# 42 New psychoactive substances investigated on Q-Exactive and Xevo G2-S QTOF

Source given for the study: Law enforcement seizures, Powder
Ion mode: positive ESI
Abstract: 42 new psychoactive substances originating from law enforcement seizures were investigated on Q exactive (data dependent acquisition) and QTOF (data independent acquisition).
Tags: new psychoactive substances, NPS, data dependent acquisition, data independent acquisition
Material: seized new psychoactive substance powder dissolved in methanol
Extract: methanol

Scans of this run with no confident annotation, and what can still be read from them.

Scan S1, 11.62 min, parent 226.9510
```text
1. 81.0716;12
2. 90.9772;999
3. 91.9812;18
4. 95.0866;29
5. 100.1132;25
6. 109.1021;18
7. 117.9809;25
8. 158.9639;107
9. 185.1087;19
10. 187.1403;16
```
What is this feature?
Probably not a sample metabolite as such: salt cluster ion, C3H3O6Na4+. This scan alone may not settle the call.

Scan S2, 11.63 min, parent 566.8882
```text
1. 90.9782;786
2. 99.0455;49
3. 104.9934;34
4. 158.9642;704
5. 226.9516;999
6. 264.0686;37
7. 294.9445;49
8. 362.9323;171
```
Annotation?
Reads as inorganic or metal-containing ion.

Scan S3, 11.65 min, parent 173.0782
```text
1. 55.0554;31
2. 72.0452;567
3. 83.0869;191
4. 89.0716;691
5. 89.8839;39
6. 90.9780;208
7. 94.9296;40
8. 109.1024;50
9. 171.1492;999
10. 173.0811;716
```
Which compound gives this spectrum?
No annotation.

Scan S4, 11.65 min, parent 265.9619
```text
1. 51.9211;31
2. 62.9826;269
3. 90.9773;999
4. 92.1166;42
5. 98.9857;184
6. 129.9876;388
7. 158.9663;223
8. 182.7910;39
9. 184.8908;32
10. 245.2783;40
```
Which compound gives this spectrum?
Reads as inorganic or metal-containing ion.

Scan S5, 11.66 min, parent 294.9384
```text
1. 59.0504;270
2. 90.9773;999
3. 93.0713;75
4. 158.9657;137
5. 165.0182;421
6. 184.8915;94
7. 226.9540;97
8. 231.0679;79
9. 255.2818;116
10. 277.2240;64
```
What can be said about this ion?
Fragments with one fitting formula: 93.0713 C7H9+, 59.0504 C3H7O+.

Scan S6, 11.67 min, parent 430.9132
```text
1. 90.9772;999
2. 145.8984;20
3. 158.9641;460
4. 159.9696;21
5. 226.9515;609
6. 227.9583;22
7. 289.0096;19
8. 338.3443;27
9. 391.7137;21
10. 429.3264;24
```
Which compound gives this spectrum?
Reads as inorganic or metal-containing ion.

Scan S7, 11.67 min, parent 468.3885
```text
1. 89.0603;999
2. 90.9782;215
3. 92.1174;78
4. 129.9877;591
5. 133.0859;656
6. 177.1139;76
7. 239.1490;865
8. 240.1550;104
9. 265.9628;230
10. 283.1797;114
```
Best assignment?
Tentative composition C24H54NO7+. The call may need more than this one scan.
Fragment ions: 239.1490 = C10H23O6+

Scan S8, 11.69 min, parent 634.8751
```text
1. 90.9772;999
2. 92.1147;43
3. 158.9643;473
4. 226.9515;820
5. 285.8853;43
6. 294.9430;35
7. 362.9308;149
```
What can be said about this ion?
Reads as inorganic or metal-containing ion.
